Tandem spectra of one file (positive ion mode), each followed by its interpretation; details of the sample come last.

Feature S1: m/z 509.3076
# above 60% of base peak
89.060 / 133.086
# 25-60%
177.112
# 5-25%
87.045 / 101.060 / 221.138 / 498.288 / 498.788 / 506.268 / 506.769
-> Ion formula probably C26H46NaO8+. This scan alone may not settle the call. Confidence 0.78. Retention 3.3 min.
Peak assignments: 221.138 C10H21O5+; 177.112 C8H17O4+; 133.086 C6H13O3+; 101.060 C5H9O2+; 89.060 C4H9O2+; 87.045 C4H7O2+

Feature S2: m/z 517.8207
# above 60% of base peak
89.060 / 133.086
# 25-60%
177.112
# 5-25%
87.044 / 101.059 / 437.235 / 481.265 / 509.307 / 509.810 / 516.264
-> By mass alone: 133.086 C6H13O3+, 89.060 C4H9O2+, 87.044 C4H7O2+. Often a marker: 133.086 (polyethylene glycol unit), 89.060 (polyethylene glycol unit); isomers are possible. No confident formula. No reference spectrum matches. Retention 3.3 min.

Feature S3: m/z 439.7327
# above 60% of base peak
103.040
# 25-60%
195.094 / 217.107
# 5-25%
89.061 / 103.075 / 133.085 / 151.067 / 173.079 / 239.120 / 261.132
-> By mass alone: 103.040 C4H7O3+. No confident formula. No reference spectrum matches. Retention 3.3 min.

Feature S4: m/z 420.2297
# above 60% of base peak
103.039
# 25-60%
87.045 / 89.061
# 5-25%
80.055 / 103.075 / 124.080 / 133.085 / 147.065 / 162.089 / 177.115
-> By mass alone: 103.039 C4H7O3+, 87.045 C4H7O2+. No confident formula. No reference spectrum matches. Retention 3.3 min.

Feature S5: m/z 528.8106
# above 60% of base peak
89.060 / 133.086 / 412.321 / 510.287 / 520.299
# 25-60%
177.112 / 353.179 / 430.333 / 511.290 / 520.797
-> By mass alone: 89.060 C4H9O2+. Often a marker: 89.060 (polyethylene glycol unit); isomers are possible. No confident formula. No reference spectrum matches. Retention 3.3 min.

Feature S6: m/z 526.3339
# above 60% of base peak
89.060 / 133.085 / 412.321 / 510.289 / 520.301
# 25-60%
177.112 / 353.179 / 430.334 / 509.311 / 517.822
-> By mass alone: 89.060 C4H9O2+. Often a marker: 89.060 (polyethylene glycol unit); isomers are possible. No confident formula. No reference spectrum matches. Retention 3.4 min.

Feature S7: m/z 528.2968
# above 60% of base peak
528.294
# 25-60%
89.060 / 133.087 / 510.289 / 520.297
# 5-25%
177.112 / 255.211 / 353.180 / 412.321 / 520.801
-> Losses from the precursor: H2O to 510.289. By mass alone: 133.087 C6H13O3+, 89.060 C4H9O2+. Often a marker: 133.087 (polyethylene glycol unit), 89.060 (polyethylene glycol unit); isomers are possible. No confident formula. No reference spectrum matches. Retention 3.4 min.

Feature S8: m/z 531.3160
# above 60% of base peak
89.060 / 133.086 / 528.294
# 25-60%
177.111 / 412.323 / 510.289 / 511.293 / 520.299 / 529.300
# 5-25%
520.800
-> Ion formula probably C27H47O10+. Retention 3.4 min.

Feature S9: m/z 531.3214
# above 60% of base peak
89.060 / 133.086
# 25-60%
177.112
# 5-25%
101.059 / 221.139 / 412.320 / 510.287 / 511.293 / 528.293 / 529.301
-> By mass alone: 133.086 C6H13O3+, 89.060 C4H9O2+. Often a marker: 133.086 (polyethylene glycol unit), 89.060 (polyethylene glycol unit); isomers are possible. No confident formula. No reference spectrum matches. Retention 3.4 min.

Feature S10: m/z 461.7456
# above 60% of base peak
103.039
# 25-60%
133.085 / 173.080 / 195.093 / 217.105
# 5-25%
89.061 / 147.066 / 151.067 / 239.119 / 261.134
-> By mass alone: 103.039 C4H7O3+, 89.061 C4H9O2+. Often a marker: 89.061 (polyethylene glycol unit); isomers are possible. No confident formula. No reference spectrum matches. Retention 3.4 min.

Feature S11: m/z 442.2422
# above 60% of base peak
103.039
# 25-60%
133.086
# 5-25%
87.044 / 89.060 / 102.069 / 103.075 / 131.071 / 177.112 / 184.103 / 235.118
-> By mass alone: 131.071 C6H11O3+, 103.039 C4H7O3+, 89.060 C4H9O2+, 87.044 C4H7O2+. Often a marker: 89.060 (polyethylene glycol unit); isomers are possible. No confident formula. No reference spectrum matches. Retention 3.4 min.

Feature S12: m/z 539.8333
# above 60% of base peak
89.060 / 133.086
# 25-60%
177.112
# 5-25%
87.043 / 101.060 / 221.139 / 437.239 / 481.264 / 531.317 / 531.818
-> By mass alone: 101.060 C5H9O2+, 89.060 C4H9O2+. Often a marker: 89.060 (polyethylene glycol unit); isomers are possible. No confident formula. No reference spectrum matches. Retention 3.4 min.

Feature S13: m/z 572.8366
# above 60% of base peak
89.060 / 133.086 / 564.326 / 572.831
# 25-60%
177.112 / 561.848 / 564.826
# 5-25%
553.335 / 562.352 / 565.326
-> By mass alone: 89.060 C4H9O2+. Often a marker: 89.060 (polyethylene glycol unit); isomers are possible. No confident formula. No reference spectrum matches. Retention 3.4 min.

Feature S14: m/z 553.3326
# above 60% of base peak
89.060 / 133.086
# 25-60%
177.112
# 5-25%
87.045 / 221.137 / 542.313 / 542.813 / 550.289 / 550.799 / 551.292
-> By mass alone: 133.086 C6H13O3+, 89.060 C4H9O2+, 87.045 C4H7O2+. Often a marker: 133.086 (polyethylene glycol unit), 89.060 (polyethylene glycol unit); isomers are possible. No confident formula. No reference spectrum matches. Retention 3.4 min.

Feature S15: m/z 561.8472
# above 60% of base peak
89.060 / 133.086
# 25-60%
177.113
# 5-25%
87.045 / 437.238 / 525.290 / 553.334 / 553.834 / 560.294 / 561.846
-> By mass alone: 133.086 C6H13O3+, 89.060 C4H9O2+, 87.045 C4H7O2+. Often a marker: 133.086 (polyethylene glycol unit), 89.060 (polyethylene glycol unit); isomers are possible. No confident formula. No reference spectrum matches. Retention 3.4 min.

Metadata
Organism: Homo sapiens
Instrument: maXis impact HD
Preparation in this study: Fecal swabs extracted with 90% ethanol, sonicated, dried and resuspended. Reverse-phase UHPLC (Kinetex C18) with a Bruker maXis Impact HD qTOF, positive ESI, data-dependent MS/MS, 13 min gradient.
This injection: extract: 90% ethanol-water; method: reverse-phase C18 LC-MS, maXis Impact HD qTOF; material: stool (fecal swab)
Project: American Gut Phase 1 - Metabolomics
Accession: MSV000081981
